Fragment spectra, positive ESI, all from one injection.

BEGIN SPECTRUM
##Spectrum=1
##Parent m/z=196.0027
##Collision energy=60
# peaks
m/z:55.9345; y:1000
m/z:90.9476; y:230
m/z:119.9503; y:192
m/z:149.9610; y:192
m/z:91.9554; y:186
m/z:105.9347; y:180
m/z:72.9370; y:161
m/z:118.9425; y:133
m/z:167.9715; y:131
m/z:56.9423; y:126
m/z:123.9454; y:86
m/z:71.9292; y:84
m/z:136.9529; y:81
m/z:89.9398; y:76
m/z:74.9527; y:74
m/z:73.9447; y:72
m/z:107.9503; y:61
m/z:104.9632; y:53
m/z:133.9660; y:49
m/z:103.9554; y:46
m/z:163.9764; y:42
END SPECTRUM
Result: Reads as inorganic or metal-containing ion. Elutes at 1.5 min.

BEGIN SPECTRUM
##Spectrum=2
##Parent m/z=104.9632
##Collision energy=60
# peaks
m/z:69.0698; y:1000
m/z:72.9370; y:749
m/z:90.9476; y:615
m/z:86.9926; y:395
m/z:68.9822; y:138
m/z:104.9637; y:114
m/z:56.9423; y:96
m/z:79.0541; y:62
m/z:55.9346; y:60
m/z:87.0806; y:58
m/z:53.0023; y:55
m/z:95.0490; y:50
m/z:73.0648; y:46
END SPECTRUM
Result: Reads as inorganic or metal-containing ion. Elutes at 1.6 min.

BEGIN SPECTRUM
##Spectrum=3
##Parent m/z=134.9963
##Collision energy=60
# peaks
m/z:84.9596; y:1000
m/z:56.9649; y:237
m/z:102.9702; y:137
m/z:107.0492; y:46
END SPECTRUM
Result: Reads as calcium adduct ion (CaC2H7O4+). Elutes at 1.6 min.

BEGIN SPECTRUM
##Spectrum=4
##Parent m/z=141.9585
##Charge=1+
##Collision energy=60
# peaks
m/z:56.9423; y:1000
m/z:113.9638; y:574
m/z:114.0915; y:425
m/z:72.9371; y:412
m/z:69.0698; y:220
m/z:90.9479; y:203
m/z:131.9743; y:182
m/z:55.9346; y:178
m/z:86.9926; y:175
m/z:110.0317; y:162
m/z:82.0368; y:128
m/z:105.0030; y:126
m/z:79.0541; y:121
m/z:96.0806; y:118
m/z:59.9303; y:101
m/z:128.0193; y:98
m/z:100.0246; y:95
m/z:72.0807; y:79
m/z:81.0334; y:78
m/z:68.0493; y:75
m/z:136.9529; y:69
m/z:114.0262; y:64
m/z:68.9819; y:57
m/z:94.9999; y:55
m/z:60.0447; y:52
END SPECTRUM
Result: Reads as inorganic or metal-containing ion. This scan alone may not settle the call. Elutes at 1.5 min.

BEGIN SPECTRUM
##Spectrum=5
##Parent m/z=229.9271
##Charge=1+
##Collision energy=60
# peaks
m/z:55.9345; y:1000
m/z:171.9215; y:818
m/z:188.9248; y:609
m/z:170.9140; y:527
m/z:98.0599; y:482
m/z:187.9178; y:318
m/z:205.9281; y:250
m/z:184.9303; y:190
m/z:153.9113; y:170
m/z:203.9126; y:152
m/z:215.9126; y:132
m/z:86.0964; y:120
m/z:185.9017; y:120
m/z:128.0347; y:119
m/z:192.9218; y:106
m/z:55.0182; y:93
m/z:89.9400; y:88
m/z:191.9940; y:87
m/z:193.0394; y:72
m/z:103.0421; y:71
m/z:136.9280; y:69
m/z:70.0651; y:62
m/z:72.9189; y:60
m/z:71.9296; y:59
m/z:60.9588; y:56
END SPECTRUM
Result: Reads as inorganic or metal-containing ion. Elutes at 1.4 min.

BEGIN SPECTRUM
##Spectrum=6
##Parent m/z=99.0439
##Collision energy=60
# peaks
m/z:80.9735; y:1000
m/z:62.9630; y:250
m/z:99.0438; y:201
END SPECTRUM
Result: Tentative composition C5H7O2+. The spectrum may be mixed. Elutes at 1.5 min.

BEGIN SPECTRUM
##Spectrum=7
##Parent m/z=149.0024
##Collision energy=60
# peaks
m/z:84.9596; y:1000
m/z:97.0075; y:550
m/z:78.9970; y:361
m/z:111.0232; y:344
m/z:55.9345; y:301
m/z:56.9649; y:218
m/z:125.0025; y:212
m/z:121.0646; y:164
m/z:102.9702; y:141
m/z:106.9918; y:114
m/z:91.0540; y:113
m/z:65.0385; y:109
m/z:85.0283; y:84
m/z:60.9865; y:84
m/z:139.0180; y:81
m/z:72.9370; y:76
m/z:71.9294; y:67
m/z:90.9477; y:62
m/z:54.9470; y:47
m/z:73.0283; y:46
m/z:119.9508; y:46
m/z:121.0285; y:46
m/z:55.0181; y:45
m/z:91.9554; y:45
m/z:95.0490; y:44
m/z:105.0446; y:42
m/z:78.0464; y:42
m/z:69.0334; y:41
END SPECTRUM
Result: Reads as calcium adduct ion (CaC5H5N2O+). This scan alone may not settle the call. The spectrum may be mixed. Elutes at 1.6 min.

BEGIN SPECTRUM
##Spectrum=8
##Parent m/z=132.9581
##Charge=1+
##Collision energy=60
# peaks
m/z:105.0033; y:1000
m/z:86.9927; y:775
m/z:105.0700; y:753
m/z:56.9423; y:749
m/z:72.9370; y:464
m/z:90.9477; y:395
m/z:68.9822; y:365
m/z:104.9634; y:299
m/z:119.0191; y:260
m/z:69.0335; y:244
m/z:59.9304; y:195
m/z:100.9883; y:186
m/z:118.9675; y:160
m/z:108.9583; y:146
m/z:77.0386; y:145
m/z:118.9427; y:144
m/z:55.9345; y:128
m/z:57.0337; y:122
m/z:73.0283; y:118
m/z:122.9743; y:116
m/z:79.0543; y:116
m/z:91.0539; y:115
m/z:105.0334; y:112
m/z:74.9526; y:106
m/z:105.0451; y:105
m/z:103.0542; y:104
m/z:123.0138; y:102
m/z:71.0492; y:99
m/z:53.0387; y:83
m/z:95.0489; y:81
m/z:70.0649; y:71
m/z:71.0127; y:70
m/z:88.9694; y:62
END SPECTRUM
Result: Reads as iron adduct ion (FeC2H5O3+). This scan alone may not settle the call. The spectrum may be mixed. Elutes at 1.7 min.

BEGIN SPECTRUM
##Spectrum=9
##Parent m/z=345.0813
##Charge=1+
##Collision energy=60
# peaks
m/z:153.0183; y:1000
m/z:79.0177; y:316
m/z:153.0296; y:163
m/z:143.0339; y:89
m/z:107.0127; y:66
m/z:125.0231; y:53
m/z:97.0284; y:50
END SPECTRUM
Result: Fragments: 153.0183 C7H5O4+, 143.0339 C6H7O4+, 79.0177 C5H3O+. Likely Theogallin, O=C(OC1CC(O)(C(=O)O)CC(O)C1O)c1cc(O)c(O)c(O)c1 (C14H16O10, [M+H]+). Class: Organooxygen compounds. Elutes at 1.5 min.
Chance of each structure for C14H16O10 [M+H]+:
- Theogallin, O=C(OC1CC(O)(C(=O)O)CC(O)C1O)c1cc(O)c(O)c(O)c1 72%
- 4-O-Galloylquinic acid, O=C(OC1C(O)CC(O)(C(=O)O)CC1O)c1cc(O)c(O)c(O)c1 11%
- O=C(OC1(C(=O)O)CC(O)C(O)C(O)C1)c1cc(O)c(O)c(O)c1 10%
- O=C(O)C1(O)CC(O)C(O)C(O)(C(=O)c2cc(O)c(O)c(O)c2)C1 4%
- not listed 3%

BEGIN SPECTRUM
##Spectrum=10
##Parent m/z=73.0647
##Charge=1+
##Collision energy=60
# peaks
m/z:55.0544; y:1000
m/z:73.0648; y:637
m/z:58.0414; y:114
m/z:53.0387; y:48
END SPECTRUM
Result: Likely formula C4H8O ([M+H]+, ion C4H9O+). Class: Organooxygen compounds. Elutes at 1.7 min.
Chance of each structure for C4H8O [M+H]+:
- Butanone, CCC(C)=O 30%
- 2-methylpropanal, CC(C)C=O 11%
- not listed 59%

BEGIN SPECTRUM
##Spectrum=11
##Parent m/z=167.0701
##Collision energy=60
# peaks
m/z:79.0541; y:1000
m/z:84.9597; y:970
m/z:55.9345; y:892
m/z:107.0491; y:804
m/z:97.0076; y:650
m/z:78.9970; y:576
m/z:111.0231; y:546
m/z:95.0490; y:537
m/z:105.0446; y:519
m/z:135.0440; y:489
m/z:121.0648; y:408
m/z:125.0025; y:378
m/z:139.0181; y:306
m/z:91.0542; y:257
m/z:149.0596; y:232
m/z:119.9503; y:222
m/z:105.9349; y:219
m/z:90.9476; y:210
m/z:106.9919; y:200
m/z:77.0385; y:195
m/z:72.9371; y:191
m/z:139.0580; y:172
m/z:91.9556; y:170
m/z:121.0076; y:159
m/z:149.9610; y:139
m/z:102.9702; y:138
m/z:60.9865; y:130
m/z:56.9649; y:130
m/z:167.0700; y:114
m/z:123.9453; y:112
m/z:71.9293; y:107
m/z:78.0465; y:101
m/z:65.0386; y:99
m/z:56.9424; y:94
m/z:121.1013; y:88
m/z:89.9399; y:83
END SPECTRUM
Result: Peaks explained: 107.0491 C7H7O+, 79.0541 C6H7+. Ion formula C9H11O3+; adduct and structure open. Some main peaks are unassigned, so the spectrum may be mixed. Elutes at 1.6 min.

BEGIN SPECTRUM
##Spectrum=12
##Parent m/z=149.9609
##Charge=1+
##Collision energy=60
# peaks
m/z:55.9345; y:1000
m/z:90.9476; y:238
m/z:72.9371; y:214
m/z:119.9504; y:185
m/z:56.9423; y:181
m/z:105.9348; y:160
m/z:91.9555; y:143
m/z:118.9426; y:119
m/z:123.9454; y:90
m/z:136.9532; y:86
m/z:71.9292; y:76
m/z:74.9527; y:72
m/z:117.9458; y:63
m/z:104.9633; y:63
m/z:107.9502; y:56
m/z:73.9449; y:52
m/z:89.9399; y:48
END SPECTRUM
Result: Reads as inorganic or metal-containing ion. Elutes at 1.5 min.

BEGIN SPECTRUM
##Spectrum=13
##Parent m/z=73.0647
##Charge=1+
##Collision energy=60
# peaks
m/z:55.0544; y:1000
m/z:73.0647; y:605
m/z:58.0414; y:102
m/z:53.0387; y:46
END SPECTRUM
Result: Likely formula C4H8O ([M+H]+, ion C4H9O+). Class: Organooxygen compounds. Elutes at 1.6 min.
Chance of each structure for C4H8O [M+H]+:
- Butanone, CCC(C)=O 30%
- 2-methylpropanal, CC(C)C=O 11%
- not listed 59%

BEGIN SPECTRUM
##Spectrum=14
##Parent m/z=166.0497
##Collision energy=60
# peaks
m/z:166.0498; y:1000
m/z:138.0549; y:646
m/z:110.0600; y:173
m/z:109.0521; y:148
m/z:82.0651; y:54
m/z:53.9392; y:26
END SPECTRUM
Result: Main product ions: 138.0549 C7H8NO2+, 110.0600 C6H8NO+. Likely formula C8H7NO3 ([M+H]+, ion C8H8NO3+). Elutes at 1.5 min.

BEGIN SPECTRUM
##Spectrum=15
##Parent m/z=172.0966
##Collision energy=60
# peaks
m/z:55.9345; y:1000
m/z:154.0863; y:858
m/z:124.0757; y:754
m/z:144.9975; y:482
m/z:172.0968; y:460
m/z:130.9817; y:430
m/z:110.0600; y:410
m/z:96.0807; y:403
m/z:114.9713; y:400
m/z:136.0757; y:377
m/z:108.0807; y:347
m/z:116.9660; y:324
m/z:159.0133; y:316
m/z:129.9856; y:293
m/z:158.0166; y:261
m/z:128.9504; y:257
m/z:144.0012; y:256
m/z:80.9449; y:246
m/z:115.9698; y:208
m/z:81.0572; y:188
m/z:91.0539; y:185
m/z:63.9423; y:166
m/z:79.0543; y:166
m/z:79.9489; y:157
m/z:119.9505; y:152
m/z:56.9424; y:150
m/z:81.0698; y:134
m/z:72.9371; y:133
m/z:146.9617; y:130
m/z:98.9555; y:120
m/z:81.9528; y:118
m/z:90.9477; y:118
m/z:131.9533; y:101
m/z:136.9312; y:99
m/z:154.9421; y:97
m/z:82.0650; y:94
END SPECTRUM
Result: Peaks explained: 154.0863 C8H12NO2+, 124.0757 C7H10NO+. Likely formula C8H13NO3 ([M+H]+, ion C8H14NO3+). Some main peaks are unassigned, so the spectrum may be mixed. Elutes at 1.6 min.

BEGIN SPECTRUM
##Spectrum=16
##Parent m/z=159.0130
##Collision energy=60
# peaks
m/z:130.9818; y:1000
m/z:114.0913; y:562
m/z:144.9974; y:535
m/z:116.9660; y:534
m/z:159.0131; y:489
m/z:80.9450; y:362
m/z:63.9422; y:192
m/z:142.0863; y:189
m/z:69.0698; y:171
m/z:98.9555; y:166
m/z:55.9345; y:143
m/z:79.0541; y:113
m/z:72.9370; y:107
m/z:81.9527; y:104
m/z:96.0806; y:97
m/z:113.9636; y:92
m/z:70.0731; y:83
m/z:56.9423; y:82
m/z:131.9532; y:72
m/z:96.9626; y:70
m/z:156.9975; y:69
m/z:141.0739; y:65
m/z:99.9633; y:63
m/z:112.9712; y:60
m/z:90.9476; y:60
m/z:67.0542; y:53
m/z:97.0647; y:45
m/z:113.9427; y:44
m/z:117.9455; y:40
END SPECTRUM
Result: Reads as inorganic or metal-containing ion. The spectrum may be mixed. Elutes at 1.5 min.

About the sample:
Species: Quercus ilex
MS platform: Thermo Q Exactive Orbitrap
Treatment: control (watered, not inoculated)
Method: positive mode
Material: leaf
Time: day 12
Sample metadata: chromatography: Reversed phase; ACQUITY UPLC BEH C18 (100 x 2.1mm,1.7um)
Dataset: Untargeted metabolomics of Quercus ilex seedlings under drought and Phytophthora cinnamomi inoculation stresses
